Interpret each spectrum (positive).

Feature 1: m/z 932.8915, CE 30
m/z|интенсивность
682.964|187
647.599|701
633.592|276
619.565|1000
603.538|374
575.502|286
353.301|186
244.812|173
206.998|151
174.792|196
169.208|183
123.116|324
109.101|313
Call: Ion formula probably C60H116NO5+. The selected precursor is its M+2 isotope peak. The spectrum may be mixed. It comes off at 21.7 min.

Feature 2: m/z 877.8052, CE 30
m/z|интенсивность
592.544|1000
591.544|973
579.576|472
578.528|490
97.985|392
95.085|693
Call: The ion is C55H106NO6+. The selected precursor is its M+1 isotope peak. The spectrum may be mixed. It comes off at 21.7 min.

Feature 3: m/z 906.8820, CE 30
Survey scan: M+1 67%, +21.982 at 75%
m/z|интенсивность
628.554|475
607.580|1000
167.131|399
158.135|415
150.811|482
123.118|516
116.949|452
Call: Ion formula probably C58H116NO5+. This scan alone may not settle the call. Some main peaks are unassigned, so the spectrum may be mixed. It comes off at 21.7 min.

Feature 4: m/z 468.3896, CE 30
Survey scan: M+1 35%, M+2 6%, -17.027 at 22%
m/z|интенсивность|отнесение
439.102|151|
283.175|368|C12H27O7+
267.316|156|
234.745|134|
207.087|135|C8H15O6+
177.112|214|
133.086|866|
89.060|1000|
Call: Ion C24H54NO7+, likely [M+NH4]+ of C24H50O7; structure open. Class: Organooxygen compounds. It comes off at 21.7 min.
Possible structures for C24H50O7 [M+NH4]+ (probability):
  0.15 Hexaethylene glycol monododecyl ether, CCCCCCCCCCCCOCCOCCOCCOCCOCCOCCO
  0.05 CCCCCCCCCCC(C)OCCOCCOCCOCCOCCOCCO (in silico)
  0.04 CCCCCCCC(CCCC)OCCOCCOCCOCCOCCOCCO
  0.76 other

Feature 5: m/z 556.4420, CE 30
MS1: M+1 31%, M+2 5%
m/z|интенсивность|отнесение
542.468|102|
476.032|99|
371.229|172|
177.113|279|C8H17O4+
133.086|1000|C6H13O3+
89.059|819|C4H9O2+
62.073|94|
Call: [M+NH4]+ of C28H58O9; probably Octaethylene glycol monododecyl ether, CCCCCCCCCCCCOCCOCCOCCOCCOCCOCCOCCOCCO or a near isomer. It comes off at 21.7 min.
Possible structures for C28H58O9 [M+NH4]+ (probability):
  0.74 Octaethylene glycol monododecyl ether, CCCCCCCCCCCCOCCOCCOCCOCCOCCOCCOCCOCCO
  0.26 other

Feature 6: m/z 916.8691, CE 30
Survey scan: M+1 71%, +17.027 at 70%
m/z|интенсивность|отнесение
631.565|478|C41H75O4+
617.556|1000|
603.535|727|C39H71O4+
563.794|127|
159.911|122|
135.117|187|C10H15+
127.873|137|
123.117|158|C9H15+
111.117|194|C8H15+
109.101|288|C8H13+
107.085|150|C8H11+
106.846|126|
97.101|485|C7H13+
Call: Ion formula probably C59H114NO5+. It comes off at 21.7 min.

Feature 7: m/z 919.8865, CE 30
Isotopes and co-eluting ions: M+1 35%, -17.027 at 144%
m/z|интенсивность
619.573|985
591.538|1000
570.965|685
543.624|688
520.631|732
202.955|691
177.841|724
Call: The ion is C59H116NO5+. The selected precursor is its M+1 isotope peak. It comes off at 21.7 min.

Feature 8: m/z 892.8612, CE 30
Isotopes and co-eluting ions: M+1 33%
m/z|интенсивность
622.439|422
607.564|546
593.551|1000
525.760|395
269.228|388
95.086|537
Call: Ion formula probably C57H112NO5+. The selected precursor is its M+2 isotope peak. It comes off at 21.7 min.

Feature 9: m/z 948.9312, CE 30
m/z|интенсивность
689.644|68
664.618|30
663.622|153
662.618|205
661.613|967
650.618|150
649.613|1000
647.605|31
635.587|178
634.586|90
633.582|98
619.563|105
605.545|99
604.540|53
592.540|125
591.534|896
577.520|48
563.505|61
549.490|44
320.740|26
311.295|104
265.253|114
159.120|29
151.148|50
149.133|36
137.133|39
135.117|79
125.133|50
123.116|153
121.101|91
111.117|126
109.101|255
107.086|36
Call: Ion formula probably C61H122NO5+. The spectrum may be mixed. It comes off at 21.7 min.

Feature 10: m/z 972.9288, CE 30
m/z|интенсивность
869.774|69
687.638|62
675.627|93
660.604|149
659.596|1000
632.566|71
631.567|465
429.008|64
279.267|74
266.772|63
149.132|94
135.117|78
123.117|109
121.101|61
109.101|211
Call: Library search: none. No formula scored well. Small ions: 149.132 C11H17+, 123.117 C9H15+, 121.101 C9H13+, 109.101 C8H13+. The spectrum may be mixed. It comes off at 21.7 min.

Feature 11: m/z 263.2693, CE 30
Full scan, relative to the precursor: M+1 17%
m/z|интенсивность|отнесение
220.951|46|
146.154|228|C8H20NO+
132.138|1000|C7H18NO+
118.123|57|C6H16NO+
116.056|55|
51.001|48|
Call: Ion formula probably C14H35N2O2+. This scan alone may not settle the call. It comes off at 21.7 min.

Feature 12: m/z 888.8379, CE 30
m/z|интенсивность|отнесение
603.533|1000|C39H71O4+
589.521|405|
575.507|377|
493.012|99|
339.297|83|
155.192|104|
121.101|138|C9H13+
109.101|115|C8H13+
97.101|139|C7H13+
95.085|276|C7H11+
Call: Ion formula probably C57H110NO5+. The spectrum may be mixed. It comes off at 21.7 min.

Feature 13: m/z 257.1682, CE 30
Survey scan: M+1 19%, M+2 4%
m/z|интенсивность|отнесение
257.167|1000|C13H25N2OS+ (precursor)
175.089|146|C7H15N2OS+ (C6H10 lost)
113.869|115|
Call: Ion C13H25N2OS+, likely [M+H]+ of C13H24N2OS; structure open. This scan alone may not settle the call. It comes off at 21.7 min.

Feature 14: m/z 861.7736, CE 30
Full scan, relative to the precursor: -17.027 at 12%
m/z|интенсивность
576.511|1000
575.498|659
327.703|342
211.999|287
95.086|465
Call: Ion formula probably C54H102NO6+. It comes off at 21.7 min.

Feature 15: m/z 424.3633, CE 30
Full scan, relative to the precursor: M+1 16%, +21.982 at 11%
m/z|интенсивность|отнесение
325.973|466|
239.149|607|C10H23O6+
133.086|863|
89.060|1000|
88.112|773|
Call: Ion formula probably C22H50NO6+. Class: Organooxygen compounds. It comes off at 21.7 min.

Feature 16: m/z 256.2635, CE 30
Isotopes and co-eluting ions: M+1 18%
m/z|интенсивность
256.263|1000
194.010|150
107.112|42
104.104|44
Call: Ion formula probably C16H34NO+. This scan alone may not settle the call. It comes off at 21.7 min.

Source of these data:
Species: Caenorhabditis elegans
MS platform: Thermo Orbitrap ID-X Tribrid
Study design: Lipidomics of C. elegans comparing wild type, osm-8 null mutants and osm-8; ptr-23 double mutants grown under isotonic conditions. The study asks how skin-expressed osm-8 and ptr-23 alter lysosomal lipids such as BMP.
Genotype: osm-8(dr170) mutant
Time: day 1 adult
Method: positive mode lipidomics, C18
Material: whole worms (day 1 adults)
Medium: NGM plates with OP50, 51 mM NaCl
Project: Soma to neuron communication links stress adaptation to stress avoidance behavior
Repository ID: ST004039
